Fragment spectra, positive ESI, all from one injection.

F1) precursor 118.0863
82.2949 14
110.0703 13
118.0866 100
Best ion formula, uncertain: C5H12NO2+. Possibly formed in the source. It comes off at 1.0 min.

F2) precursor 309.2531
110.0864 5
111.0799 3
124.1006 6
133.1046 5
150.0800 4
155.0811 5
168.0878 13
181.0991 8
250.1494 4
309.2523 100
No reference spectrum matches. No formula scored well. Low-mass fragments fit 155.0811 C7H11N2O2+. It comes off at 3.5 min.

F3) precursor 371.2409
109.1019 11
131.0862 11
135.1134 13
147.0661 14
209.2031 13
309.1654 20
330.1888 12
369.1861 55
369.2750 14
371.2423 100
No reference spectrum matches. No formula scored well. Low-mass fragments fit 147.0661 C7H7N4+. It comes off at 3.0 min.

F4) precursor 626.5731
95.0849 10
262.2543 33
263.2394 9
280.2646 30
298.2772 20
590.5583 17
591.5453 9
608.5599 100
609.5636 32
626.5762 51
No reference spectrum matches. No formula scored well. Losses from the precursor: H2O to 608.5599. Low-mass fragments fit 95.0849 C7H11+. It comes off at 8.9 min.

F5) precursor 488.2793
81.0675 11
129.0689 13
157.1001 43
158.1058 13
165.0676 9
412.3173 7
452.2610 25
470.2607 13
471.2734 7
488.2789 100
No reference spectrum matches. No formula scored well. Low-mass fragments fit 129.0689 C10H9+. It comes off at 3.1 min.

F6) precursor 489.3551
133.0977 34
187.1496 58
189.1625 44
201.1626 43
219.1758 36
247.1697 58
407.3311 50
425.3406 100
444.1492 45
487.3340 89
Best ion formula, uncertain: C30H49O5+. A better scan would help confirm this. It comes off at 3.4 min.

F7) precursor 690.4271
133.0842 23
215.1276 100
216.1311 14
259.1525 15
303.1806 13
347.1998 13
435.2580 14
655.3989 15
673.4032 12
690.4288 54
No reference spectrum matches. Formula candidates: C35H61N3NaO9+, score 0.14. It comes off at 2.8 min.

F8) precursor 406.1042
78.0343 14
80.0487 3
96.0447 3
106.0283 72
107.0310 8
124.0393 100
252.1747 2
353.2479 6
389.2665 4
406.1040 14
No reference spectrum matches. No formula scored well. Low-mass fragments fit 124.0393 C6H6NO2+, 78.0343 C5H4N+. It comes off at 3.0 min.

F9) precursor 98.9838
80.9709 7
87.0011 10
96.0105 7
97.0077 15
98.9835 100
Best ion formula, uncertain: H4O4P+. Possibly formed in the source. It comes off at 3.6 min.

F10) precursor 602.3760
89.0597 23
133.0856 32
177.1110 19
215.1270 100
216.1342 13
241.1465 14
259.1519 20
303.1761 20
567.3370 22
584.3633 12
Ion C27H56NO13+, likely [M+NH4]+ of C27H52O13; structure open. Confidence 0.75. It comes off at 2.7 min.
Possible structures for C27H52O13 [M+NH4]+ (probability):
C#CCOCCOCCOCCOCCOCCOCCOCCOCCOCCOCCOCCOCCO, p=38%
other, p=62%

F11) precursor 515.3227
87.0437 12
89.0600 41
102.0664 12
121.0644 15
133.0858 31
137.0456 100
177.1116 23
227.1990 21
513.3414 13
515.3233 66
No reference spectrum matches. No formula scored well. Low-mass fragments fit 137.0456 C5H5N4O+, 133.0858 C6H13O3+, 121.0644 C8H9O+, 89.0600 C4H9O2+, 87.0437 C4H7O2+. Possible markers: 133.0858 (polyethylene glycol unit), 89.0600 (polyethylene glycol unit). It comes off at 4.1 min.

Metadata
Source: Homo sapiens
Mass spectrometer: maXis
Preparation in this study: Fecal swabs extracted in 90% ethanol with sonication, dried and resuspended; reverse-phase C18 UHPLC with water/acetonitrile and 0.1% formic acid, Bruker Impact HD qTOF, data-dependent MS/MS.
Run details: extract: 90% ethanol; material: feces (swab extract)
Data set: AMG 500 09202016
